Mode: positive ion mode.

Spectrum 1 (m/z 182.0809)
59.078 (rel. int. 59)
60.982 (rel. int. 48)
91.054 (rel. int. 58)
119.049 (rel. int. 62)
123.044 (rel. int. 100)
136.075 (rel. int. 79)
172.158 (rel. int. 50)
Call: [M+H]+ of C9H11NO3; best candidate, uncertain: Tyrosine, NC(Cc1ccc(O)cc1)C(=O)O. RT = 956 s Collision energy 50.
Chance of each structure for C9H11NO3 [M+H]+: Tyrosine, NC(Cc1ccc(O)cc1)C(=O)O: 0.52 | not listed: 0.48
Annotated peaks: 91.054 C7H7+ loss of C2H5NO3 | 119.049 C8H7O+ loss of CH5NO2 | 123.044 C7H7O2+ loss of C2H5NO | 136.075 C8H10NO+ loss of CH2O2

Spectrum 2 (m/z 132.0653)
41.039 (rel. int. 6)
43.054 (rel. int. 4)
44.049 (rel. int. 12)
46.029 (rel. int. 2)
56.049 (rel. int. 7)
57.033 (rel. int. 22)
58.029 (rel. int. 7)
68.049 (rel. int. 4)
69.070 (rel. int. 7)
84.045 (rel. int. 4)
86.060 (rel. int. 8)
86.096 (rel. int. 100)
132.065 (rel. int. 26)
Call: Ion formula C5H10NO3+; adduct and structure open. Some main peaks are unassigned, so the spectrum may be mixed. The spectrum may be mixed. RT = 957 s Collision energy 50.

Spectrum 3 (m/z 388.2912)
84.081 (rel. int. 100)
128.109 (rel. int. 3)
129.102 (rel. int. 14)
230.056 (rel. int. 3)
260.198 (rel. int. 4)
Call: Likely formula C18H37N5O4 ([M+H]+, ion C18H38N5O4+). RT = 957 s Collision energy 50.
Chance of each structure for C18H37N5O4 [M+H]+: lysylleucyllysine, CC(C)CC(NC(=O)C(N)CCCCN)C(=O)NC(CCCCN)C(=O)O: 0.13 | leucyllysyllysine, CC(C)CC(N)C(=O)NC(CCCCN)C(=O)NC(CCCCN)C(=O)O: 0.04 | lysylisoleucyllysine, CCC(C)C(NC(=O)C(N)CCCCN)C(=O)NC(CCCCN)C(=O)O: 0.04 | not listed: 0.79
Annotated peaks: 84.081 C5H10N+ | 129.102 C6H13N2O+

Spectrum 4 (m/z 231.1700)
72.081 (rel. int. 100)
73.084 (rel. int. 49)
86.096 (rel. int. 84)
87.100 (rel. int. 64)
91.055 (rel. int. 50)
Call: Likely formula C11H22N2O3 ([M+H]+, ion C11H23N2O3+). Class: Carboxylic acids and derivatives. RT = 957 s Collision energy 50.
Chance of each structure for C11H22N2O3 [M+H]+: Valylleucine, CC(C)CC(NC(=O)C(N)C(C)C)C(=O)O: 0.15 | ValylIsoleucine, CCC(C)C(NC(=O)C(N)C(C)C)C(=O)O: 0.04 | Leucylvaline, CC(C)CC(N)C(=O)NC(C(=O)O)C(C)C: 0.03 | not listed: 0.78
Annotated peaks: 72.081 C4H10N+ | 86.096 C5H12N+ | 91.055 C7H7+

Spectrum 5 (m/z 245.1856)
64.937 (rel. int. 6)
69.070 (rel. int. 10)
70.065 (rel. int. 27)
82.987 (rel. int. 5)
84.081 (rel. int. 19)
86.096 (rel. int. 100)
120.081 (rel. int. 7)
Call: [M+H]+ of C12H24N2O3; a weak lead is H-Leu-Ile-OH, CCC(C)C(NC(=O)C(N)CC(C)C)C(=O)O or something close to it. Class: Carboxylic acids and derivatives. RT = 958 s Collision energy 50.
Annotated peaks: 69.070 C5H9+ | 70.065 C4H8N+ | 84.081 C5H10N+ | 86.096 C5H12N+ | 120.081 C8H10N+

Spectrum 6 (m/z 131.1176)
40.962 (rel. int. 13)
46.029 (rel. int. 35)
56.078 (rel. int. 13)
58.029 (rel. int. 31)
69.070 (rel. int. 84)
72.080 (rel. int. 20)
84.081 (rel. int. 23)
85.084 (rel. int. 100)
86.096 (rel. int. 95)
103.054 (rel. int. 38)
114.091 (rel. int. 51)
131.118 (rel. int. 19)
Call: Likely formula C6H14N2O ([M+H]+, ion C6H15N2O+). Class: Carboxylic acids and derivatives. RT = 958 s Collision energy 50.
Chance of each structure for C6H14N2O [M+H]+: N-(5-aminopentyl)formamide, NCCCCCNC=O: 0.45 | not listed: 0.55
Annotated peaks: 46.029 CH4NO+ loss of C5H11N | 58.029 C2H4NO+ loss of C4H11N | 69.070 C5H9+ loss of CH6N2O | 72.080 C4H10N+ loss of C2H5NO | 84.081 C5H10N+ loss of CH5NO | 86.096 C5H12N+ loss of CH3NO | 114.091 C6H12NO+ loss of NH3 | 131.118 precursor

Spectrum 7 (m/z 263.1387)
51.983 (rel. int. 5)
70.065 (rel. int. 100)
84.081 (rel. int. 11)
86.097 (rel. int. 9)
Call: Likely formula C14H18N2O3 ([M+H]+, ion C14H19N2O3+). RT = 958 s Collision energy 50.
Annotated peaks: 70.065 C4H8N+ | 84.081 C5H10N+ | 86.097 C5H12N+

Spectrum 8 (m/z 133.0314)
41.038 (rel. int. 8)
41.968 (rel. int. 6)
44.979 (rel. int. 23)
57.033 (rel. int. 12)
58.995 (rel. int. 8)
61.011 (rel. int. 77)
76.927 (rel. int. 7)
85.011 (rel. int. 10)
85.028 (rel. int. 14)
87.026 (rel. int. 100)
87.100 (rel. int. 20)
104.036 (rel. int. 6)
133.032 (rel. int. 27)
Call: Likely formula C5H8O2S ([M+H]+, ion C5H9O2S+). RT = 959 s Collision energy 50.
Chance of each structure for C5H8O2S [M+H]+: 3-methylsulfanyloxolan-2-one, CSC1CCOC1=O: 0.19 | not listed: 0.81
Annotated peaks: 41.038 C3H5+ loss of C2H4O2S | 44.979 CHS+ loss of C4H8O2 | 57.033 C3H5O+ loss of C2H4OS | 58.995 C2H3S+ loss of C3H6O2 | 61.011 C2H5S+ loss of C3H4O2 | 85.011 C4H5S+ loss of CH4O2 | 85.028 C4H5O2+ loss of CH4S | 87.026 C4H7S+ loss of CH2O2 | 133.032 precursor

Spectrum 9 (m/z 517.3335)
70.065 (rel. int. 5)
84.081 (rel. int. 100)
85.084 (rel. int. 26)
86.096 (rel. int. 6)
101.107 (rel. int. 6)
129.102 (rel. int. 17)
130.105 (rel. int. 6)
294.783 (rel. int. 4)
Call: Likely formula C23H44N6O7 ([M+H]+, ion C23H45N6O7+). Class: Polypeptides. A better scan would help confirm this. RT = 959 s Collision energy 50.
Annotated peaks: 70.065 C4H8N+ | 84.081 C5H10N+ | 86.096 C5H12N+ | 101.107 C5H13N2+ | 129.102 C6H13N2O+

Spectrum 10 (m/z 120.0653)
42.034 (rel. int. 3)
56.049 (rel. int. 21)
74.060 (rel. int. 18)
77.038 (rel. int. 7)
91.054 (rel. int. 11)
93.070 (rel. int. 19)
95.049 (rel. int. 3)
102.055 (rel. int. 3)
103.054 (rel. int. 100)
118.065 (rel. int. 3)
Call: Ion formula C4H10NO3+; adduct and structure open. RT = 960 s Collision energy 50.

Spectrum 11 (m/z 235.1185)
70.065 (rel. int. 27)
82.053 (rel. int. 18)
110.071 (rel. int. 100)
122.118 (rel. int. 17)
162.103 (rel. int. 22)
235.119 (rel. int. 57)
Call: Likely Cyclo(his-pro), O=C1C(Cc2cnc[nH]2)N=C(O)C2CCCN12 (C11H14N4O2, [M+H]+). RT = 960 s Collision energy 50.
Chance of each structure for C11H14N4O2 [M+H]+: Cyclo(his-pro), O=C1C(Cc2cnc[nH]2)N=C(O)C2CCCN12: 0.84 | not listed: 0.16
Annotated peaks: 70.065 C4H8N+ pyrrolinium (proline/pyrrolidine immonium) | 110.071 C5H8N3+ histidine immonium | 162.103 C9H12N3+ loss of C2H3NO2 | 235.119 precursor

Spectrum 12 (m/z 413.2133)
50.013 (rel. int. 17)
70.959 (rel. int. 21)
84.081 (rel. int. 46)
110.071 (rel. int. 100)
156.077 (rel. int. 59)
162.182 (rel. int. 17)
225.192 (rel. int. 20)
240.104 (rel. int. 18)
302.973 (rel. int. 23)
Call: [M+H]+ of C17H28N6O6; a weak lead is NCCCCC(N)C(=O)NC(CCC(=O)O)C(=O)NC(Cc1cnc[nH]1)C(=O)O or something close to it. A better scan would help confirm this. RT = 960 s Collision energy 50.
Annotated peaks: 84.081 C5H10N+ | 110.071 C5H8N3+ | 156.077 C6H10N3O2+

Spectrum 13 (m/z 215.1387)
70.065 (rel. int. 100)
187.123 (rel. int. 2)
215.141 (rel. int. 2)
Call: Likely H-Pro-Val-OH, CC(C)C(NC(=O)C1CCCN1)C(=O)O or a close isomer (C10H18N2O3, [M+H]+). Class: Carboxylic acids and derivatives. RT = 961 s Collision energy 50.
Chance of each structure for C10H18N2O3 [M+H]+: H-Pro-Val-OH, CC(C)C(NC(=O)C1CCCN1)C(=O)O: 0.77 | not listed: 0.23
Annotated peaks: 70.065 C4H8N+ | 215.141 precursor

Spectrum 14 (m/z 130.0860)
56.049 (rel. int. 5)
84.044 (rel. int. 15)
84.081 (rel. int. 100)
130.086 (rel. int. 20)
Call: [M+H]+ of C6H11NO2; best candidate, uncertain: Pipecolic acid, O=C(O)C1CCCCN1. Class: Carboxylic acids and derivatives. RT = 961 s Collision energy 50.
Chance of each structure for C6H11NO2 [M+H]+: Pipecolic acid, O=C(O)C1CCCCN1: 0.70 | not listed: 0.30
Annotated peaks: 56.049 C3H6N+ loss of C3H6O2 | 84.044 C4H6NO+ loss of C2H6O | 84.081 C5H10N+ loss of CH2O2 | 130.086 precursor

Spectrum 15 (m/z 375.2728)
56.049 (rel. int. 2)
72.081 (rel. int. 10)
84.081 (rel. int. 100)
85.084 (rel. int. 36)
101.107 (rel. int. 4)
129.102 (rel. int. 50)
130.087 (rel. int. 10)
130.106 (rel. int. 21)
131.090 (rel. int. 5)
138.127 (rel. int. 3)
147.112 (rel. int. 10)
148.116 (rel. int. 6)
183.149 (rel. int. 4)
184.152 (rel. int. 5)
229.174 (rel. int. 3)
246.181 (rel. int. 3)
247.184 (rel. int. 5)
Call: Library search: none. No confident formula. Fragments with one fitting formula: 147.112 C6H15N2O2+, 129.102 C6H13N2O+, 84.081 C5H10N+, 72.081 C4H10N+. The spectrum may be mixed. RT = 961 s Collision energy 50.

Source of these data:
Organism or sample type: Escherichia coli
Acquired on: Thermo Orbitrap Exploris 240
This injection: time: 4 h; strain: clinical isolate; material: culture supernatant; dose: 4x MIC
Dataset: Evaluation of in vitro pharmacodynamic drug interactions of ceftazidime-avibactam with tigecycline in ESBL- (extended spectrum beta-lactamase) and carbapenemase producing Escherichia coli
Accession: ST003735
